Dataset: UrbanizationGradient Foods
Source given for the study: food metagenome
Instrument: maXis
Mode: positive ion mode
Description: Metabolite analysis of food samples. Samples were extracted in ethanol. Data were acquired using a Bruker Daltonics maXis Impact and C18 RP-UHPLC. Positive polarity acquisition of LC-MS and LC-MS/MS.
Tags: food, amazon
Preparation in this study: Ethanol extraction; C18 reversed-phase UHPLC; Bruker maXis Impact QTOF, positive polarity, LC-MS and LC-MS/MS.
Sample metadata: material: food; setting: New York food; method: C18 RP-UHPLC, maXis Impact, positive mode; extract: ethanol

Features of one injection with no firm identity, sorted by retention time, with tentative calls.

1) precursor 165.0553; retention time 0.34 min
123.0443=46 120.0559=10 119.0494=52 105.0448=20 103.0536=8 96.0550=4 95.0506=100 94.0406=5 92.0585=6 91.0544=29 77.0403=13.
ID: Tentative composition C9H9O3+. Another ion of the same compound would help confirm this.

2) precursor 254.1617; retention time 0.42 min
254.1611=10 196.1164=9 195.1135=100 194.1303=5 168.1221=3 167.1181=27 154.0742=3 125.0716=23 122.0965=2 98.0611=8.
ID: [M+H]+ of C11H19N5O2; a weak lead is Verpacamide A, NC(N)=NCCCC1NC(=O)C2CCCN2C1=O or something close to it. Likely class: Carboxylic acids and derivatives.
Ranked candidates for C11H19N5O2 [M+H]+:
- Verpacamide A, NC(N)=NCCCC1NC(=O)C2CCCN2C1=O: 68%
- other: 32%
Peaks:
- m/z 98.0611 C5H8NO+
- m/z 125.0716 C6H9N2O+
- m/z 167.1181 C9H15N2O+
- m/z 194.1303 C10H16N3O+
- m/z 195.1135 C10H15N2O2+
- m/z 254.1611 C11H20N5O2+ (precursor)

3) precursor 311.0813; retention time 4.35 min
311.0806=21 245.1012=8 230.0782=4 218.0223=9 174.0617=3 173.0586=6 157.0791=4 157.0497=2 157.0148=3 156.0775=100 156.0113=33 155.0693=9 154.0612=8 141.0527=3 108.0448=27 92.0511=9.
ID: Likely Sulfadimethoxine, COc1cc(NS(=O)(=O)c2ccc(N)cc2)nc(OC)n1 (C12H14N4O4S, [M+H]+). Likely class: Benzene and substituted derivatives.
Ranked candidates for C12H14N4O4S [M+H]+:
- Sulfadimethoxine, COc1cc(NS(=O)(=O)c2ccc(N)cc2)nc(OC)n1: 79%
- sulphamoprine, COc1cc(OC)nc(NS(=O)(=O)c2ccc(N)cc2)n1: 9%
- Sulfadoxine, COc1ncnc(NS(=O)(=O)c2ccc(N)cc2)c1OC: 5%
- other: 7%
Peaks:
- m/z 108.0448 C6H6NO+
- m/z 154.0612 C6H8N3O2+ (piece *Nc1cc(OC)nc(OC)n1)
- m/z 156.0113 C6H6NO2S+ (piece *S(=O)(=O)c1ccc(N)cc1)
- m/z 156.0775 C6H10N3O2+ (piece *Nc1cc(OC)nc(OC)n1)
- m/z 311.0806 C12H15N4O4S+ (precursor)

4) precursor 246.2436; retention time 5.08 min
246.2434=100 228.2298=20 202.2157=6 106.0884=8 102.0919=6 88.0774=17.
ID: Composition C14H32NO2+; not identified further. A better scan would help confirm this.

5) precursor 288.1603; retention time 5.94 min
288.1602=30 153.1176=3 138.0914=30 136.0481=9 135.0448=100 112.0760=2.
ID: Likely Piperanine, O=C(C=CCCc1ccc2c(c1)OCO2)N1CCCCC1 (C17H21NO3, [M+H]+). Likely class: Benzodioxoles.
Ranked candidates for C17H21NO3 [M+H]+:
- Piperanine, O=C(C=CCCc1ccc2c(c1)OCO2)N1CCCCC1: 84%
- other: 16%
Peaks:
- m/z 135.0448 C8H7O2+ methylenedioxybenzyl or methoxybenzoyl
- m/z 138.0914 C8H12NO+ (piece *C=CC(=O)N1CCCCC1)
- m/z 288.1602 C17H22NO3+ (precursor)

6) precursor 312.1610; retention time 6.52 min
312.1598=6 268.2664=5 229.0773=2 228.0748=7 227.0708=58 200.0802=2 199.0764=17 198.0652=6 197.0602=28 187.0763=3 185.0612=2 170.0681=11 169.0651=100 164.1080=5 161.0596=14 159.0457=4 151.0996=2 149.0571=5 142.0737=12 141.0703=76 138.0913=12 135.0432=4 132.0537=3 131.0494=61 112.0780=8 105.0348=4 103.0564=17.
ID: Likely Piperettine, O=C(C=CC=CC=Cc1ccc2c(c1)OCO2)N1CCCCC1 (C19H21NO3, [M+H]+). Likely class: Benzodioxoles.
Ranked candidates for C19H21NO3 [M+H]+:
- Piperettine, O=C(C=CC=CC=Cc1ccc2c(c1)OCO2)N1CCCCC1: 71%
- other: 29%
Peaks:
- m/z 131.0494 C9H7O+
- m/z 138.0913 C8H12NO+ (piece *C=CC(=O)N1CCCCC1)
- m/z 141.0703 C11H9+
- m/z 159.0457 C10H7O2+
- m/z 161.0596 C10H9O2+
- m/z 164.1080 C10H14NO+ (piece *C=CC=CC(=O)N1CCCCC1)
- m/z 169.0651 C12H9O+
- m/z 197.0602 C13H9O2+
- m/z 199.0764 C13H11O2+ (piece *C=CC=CC=Cc1ccc2c(c1)OCO2)
- m/z 227.0708 C14H11O3+ (piece *C(=O)C=CC=CC=Cc1ccc2c(c1)OCO2)
- m/z 312.1598 C19H22NO3+ (precursor)

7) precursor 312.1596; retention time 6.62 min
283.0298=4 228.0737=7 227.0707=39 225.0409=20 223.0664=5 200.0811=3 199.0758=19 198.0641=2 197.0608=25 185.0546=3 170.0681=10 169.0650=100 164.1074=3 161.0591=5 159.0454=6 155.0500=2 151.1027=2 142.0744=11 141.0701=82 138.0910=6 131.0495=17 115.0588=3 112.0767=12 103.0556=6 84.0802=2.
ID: Likely Piperettine, O=C(C=CC=CC=Cc1ccc2c(c1)OCO2)N1CCCCC1 (C19H21NO3, [M+H]+). Likely class: Benzodioxoles.
Ranked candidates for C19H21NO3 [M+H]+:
- Piperettine, O=C(C=CC=CC=Cc1ccc2c(c1)OCO2)N1CCCCC1: 71%
- other: 29%
Peaks:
- m/z 103.0556 C8H7+
- m/z 112.0767 C6H10NO+ (piece *C(=O)N1CCCCC1)
- m/z 131.0495 C9H7O+
- m/z 138.0910 C8H12NO+ (piece *C=CC(=O)N1CCCCC1)
- m/z 141.0701 C11H9+
- m/z 159.0454 C10H7O2+
- m/z 169.0650 C12H9O+
- m/z 197.0608 C13H9O2+
- m/z 199.0758 C13H11O2+ (piece *C=CC=CC=Cc1ccc2c(c1)OCO2)
- m/z 227.0707 C14H11O3+ (piece *C(=O)C=CC=CC=Cc1ccc2c(c1)OCO2)

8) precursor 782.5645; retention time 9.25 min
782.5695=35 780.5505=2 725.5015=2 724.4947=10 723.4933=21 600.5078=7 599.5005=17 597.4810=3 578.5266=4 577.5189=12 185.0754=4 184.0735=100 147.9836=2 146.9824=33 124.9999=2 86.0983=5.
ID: Tentative composition C42H82NNaO8P+.
Peaks:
- m/z 146.9824 C2H5NaO4P+
- m/z 723.4933 C39H73NaO8P+
- m/z 782.5695 C42H82NNaO8P+ (precursor)

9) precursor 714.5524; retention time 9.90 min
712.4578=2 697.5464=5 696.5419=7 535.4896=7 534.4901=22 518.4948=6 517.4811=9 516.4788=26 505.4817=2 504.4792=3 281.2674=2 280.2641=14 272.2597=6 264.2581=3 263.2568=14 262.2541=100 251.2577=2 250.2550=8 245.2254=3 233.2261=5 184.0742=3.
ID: Tentatively the lipid HexCer 34:2;O3 (C40H75NO9, [M+H]+).
Peaks:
- m/z 233.2261 C17H29+
- m/z 250.2550 C17H32N+
- m/z 262.2541 C18H32N+
- m/z 272.2597 C16H34NO2+
- m/z 280.2641 C18H34NO+
- m/z 516.4788 C34H62NO2+
- m/z 518.4948 C34H64NO2+
- m/z 534.4901 C34H64NO3+
- m/z 535.4896 C38H63O+
- m/z 696.5419 C40H74NO8+

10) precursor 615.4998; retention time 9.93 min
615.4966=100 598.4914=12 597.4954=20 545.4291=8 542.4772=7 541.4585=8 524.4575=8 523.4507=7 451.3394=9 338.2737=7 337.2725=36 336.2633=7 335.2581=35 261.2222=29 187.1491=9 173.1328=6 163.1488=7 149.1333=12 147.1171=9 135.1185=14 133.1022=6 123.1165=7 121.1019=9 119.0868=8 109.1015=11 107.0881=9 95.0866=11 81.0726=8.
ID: Small ions: 173.1328 C13H17+, 163.1488 C12H19+, 149.1333 C11H17+, 147.1171 C11H15+, 133.1022 C10H13+, 123.1165 C9H15+, 121.1019 C9H13+, 119.0868 C9H11+, 109.1015 C8H13+, 95.0866 C7H11+.

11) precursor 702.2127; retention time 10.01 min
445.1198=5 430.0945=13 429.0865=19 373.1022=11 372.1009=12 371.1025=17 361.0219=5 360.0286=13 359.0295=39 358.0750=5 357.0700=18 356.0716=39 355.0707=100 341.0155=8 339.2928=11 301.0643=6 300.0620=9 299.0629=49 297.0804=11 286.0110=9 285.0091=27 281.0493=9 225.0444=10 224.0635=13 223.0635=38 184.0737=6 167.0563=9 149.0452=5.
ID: Reads as siloxane background ion.

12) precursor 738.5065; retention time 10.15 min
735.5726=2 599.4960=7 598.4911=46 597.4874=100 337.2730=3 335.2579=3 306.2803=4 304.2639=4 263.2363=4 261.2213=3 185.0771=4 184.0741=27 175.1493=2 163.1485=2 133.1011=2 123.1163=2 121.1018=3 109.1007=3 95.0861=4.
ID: Composition C41H73NO8P+; not identified further.

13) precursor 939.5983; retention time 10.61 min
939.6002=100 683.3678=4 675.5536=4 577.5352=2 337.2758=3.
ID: Tentative composition C51H88O13P+.
Peaks:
- m/z 337.2758 C21H37O3+
- m/z 939.6002 C51H88O13P+ (precursor)

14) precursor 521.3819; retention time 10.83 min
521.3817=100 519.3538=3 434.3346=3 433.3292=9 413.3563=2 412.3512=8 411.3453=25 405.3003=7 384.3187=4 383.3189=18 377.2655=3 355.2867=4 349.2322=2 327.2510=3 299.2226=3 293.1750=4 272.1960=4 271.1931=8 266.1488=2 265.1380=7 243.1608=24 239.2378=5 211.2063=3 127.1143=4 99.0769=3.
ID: Tentative composition C29H54NaO6+.
Peaks:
- m/z 211.2063 C14H27O+
- m/z 239.2378 C16H31O+
- m/z 243.1608 C13H23O4+
- m/z 271.1931 C15H27O4+
- m/z 293.1750 C15H26NaO4+
- m/z 299.2226 C17H31O4+
- m/z 327.2510 C17H36NaO4+
- m/z 355.2867 C21H39O4+
- m/z 383.3189 C23H43O4+
- m/z 405.3003 C23H42NaO4+
- m/z 411.3453 C23H48NaO4+
- m/z 433.3292 C25H46NaO4+
- m/z 521.3817 C29H54NaO6+ (precursor)

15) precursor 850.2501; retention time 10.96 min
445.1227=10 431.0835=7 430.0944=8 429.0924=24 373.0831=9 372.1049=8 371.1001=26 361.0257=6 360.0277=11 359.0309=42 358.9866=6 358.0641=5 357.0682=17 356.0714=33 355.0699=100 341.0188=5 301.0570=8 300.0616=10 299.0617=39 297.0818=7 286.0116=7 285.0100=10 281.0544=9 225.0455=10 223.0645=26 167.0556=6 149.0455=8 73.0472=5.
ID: Reads as siloxane background ion.

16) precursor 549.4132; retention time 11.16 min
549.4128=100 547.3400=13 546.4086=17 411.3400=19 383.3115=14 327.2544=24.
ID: Tentative composition C31H58NaO6+.

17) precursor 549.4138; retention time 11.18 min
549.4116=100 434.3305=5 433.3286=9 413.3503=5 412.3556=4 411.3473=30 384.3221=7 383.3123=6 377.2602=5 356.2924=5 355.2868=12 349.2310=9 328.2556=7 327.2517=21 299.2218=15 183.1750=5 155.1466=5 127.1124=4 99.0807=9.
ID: Tentative composition C31H58NaO6+.
Peaks:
- m/z 99.0807 C6H11O+
- m/z 127.1124 C8H15O+
- m/z 183.1750 C12H23O+
- m/z 327.2517 C17H36NaO4+
- m/z 355.2868 C21H39O4+
- m/z 433.3286 C25H46NaO4+
- m/z 549.4116 C31H58NaO6+ (precursor)

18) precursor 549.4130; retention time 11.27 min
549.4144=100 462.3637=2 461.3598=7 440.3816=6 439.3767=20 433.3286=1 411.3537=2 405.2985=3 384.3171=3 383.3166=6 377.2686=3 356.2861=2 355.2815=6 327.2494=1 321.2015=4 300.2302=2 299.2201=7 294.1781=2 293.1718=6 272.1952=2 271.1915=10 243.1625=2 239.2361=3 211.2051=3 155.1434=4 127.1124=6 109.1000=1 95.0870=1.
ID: Tentative composition C31H58NaO6+.
Peaks:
- m/z 127.1124 C8H15O+
- m/z 155.1434 C10H19O+
- m/z 271.1915 C15H27O4+
- m/z 299.2201 C15H32NaO4+
- m/z 355.2815 C19H40NaO4+
- m/z 377.2686 C21H38NaO4+
- m/z 405.2985 C23H42NaO4+
- m/z 433.3286 C25H46NaO4+
- m/z 439.3767 C25H52NaO4+
- m/z 461.3598 C27H50NaO4+
- m/z 549.4144 C31H58NaO6+ (precursor)

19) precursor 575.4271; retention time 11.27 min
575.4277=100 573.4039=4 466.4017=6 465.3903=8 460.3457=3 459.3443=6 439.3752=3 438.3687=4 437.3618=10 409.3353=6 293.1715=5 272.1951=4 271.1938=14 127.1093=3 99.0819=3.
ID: Composition C33H60NaO6+; not identified further. A better scan would help confirm this.
